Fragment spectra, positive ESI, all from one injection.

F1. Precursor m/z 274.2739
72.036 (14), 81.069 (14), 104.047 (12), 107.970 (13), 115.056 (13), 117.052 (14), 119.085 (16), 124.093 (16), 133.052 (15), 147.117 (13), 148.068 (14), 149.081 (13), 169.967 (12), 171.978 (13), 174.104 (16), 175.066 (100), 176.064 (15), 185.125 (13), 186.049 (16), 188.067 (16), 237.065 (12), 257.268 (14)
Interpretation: Best ion formula, uncertain: C16H36NO2+. Some main peaks are unassigned, so the spectrum may be mixed. Retention 10.3 min.

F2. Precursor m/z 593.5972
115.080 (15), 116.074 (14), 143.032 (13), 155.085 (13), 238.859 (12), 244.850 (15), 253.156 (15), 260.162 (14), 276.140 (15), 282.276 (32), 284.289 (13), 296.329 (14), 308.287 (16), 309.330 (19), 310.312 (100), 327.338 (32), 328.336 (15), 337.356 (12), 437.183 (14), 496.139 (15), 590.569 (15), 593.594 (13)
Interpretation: Best ion formula, uncertain: C38H77N2O2+. Retention 10.9 min.

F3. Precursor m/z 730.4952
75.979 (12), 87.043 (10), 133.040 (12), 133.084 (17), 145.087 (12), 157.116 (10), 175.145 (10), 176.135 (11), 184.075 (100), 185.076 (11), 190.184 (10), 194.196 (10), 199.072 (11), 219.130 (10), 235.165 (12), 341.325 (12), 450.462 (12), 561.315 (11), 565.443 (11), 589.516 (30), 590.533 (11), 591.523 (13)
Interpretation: Fragments with one fitting formula: 87.043 C4H7O2+. Retention 11.1 min.

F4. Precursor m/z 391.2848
105.075 (13), 110.096 (11), 111.045 (17) "C6H7O2+", 126.937 (9), 127.029 (7), 149.022 (100) "C8H5O3+", 150.028 (15), 161.095 (9) "C11H13O+", 172.109 (9), 201.082 (5), 227.195 (13), 245.220 (19), 288.102 (13), 288.200 (14), 343.333 (6), 389.272 (9)
Interpretation: Ion C24H39O4+, likely [M+H]+ of C24H38O4; structure open. Likely class: Benzene and substituted derivatives. Retention 11.2 min.

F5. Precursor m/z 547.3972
87.046 (12), 100.972 (9), 175.008 (9), 192.908 (9), 193.012 (34) "C9H5O5+", 212.011 (10), 216.924 (10), 218.124 (12), 239.240 (9), 247.204 (10) "C17H27O+", 283.274 (11), 288.194 (10), 305.137 (100) "C17H21O5+", 305.195 (13) "C15H29O6+", 306.145 (39), 314.153 (13), 351.302 (12) "C26H39+", 363.182 (10) "C20H27O6+", 413.347 (12), 415.257 (9), 479.251 (10), 544.553 (31)
Interpretation: Best ion formula, uncertain: C33H55O6+. Likely class: Benzene and substituted derivatives. Retention 12.0 min.
Ranked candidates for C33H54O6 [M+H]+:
Tris(2-ethylhexyl)trimellitate, CCCCC(CC)COC(=O)c1ccc(C(=O)OCC(CC)CCCC)c(C(=O)OCC(CC)CCCC)c1, p=21%
trioctyl benzene-1,2,4-tricarboxylate, CCCCCCCCOC(=O)c1ccc(C(=O)OCCCCCCCC)c(C(=O)OCCCCCCCC)c1, p=13%
something else, p=66%

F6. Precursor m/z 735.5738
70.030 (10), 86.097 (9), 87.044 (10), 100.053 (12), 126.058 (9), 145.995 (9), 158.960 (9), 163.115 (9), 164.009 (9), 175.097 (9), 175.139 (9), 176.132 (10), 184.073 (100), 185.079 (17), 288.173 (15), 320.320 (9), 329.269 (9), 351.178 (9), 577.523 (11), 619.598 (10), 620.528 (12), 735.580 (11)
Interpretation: Fragments with one fitting formula: 87.044 C4H7O2+, 86.097 C5H12N+. Retention 12.0 min.

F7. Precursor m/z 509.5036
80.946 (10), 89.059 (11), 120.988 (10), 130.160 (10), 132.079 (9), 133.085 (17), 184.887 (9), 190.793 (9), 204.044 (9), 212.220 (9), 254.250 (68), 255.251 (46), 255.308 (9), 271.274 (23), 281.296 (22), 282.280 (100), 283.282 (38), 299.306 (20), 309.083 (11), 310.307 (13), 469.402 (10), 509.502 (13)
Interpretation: Best ion formula, uncertain: C32H65N2O2+. The call may need more than this one scan. Retention 12.2 min.

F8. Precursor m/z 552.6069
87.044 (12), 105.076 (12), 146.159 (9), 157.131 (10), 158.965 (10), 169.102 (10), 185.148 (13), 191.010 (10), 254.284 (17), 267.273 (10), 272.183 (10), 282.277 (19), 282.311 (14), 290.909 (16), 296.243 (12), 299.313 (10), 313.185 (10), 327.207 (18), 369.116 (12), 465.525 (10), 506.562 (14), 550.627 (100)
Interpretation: Precursor loses C2H6O to 506.562. Fragments with one fitting formula: 87.044 C4H7O2+. Retention 12.4 min.

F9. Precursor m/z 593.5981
74.087 (5), 99.079 (5) "C6H11O+", 129.056 (6), 183.115 (7), 217.116 (5), 226.856 (5), 245.114 (5), 256.873 (5), 277.164 (6), 283.253 (5), 287.192 (5), 309.237 (6), 309.326 (19) "C20H41N2+", 310.311 (100) "C20H40NO+", 311.314 (37), 327.337 (28) "C20H43N2O+", 328.338 (9), 338.347 (5), 460.205 (5), 464.500 (5), 537.245 (5), 591.363 (5)
Interpretation: Best ion formula, uncertain: C38H77N2O2+. Retention 12.7 min.
Ranked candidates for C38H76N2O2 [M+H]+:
CCCCCCCCCCCCCCCCCC(=O)NCCNC(=O)CCCCCCCCCCCCCCCCC, p=46%
CC(C)CCCCCCCCCCCCCCC(=O)NCCNC(=O)CCCCCCCCCCCCCCC(C)C, p=3%
something else, p=51%

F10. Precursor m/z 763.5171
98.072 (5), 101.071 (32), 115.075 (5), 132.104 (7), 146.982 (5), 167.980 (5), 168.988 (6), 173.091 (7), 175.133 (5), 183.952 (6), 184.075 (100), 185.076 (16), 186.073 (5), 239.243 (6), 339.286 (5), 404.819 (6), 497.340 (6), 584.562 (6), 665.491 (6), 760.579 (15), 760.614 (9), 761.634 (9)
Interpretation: Fragments with one fitting formula: 101.071 C4H9N2O+. Retention 12.9 min.

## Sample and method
MS platform: maXis
Sample metadata: run type: blank
Study: 3D WinCF Tubes
Keywords: cystic fibrosis
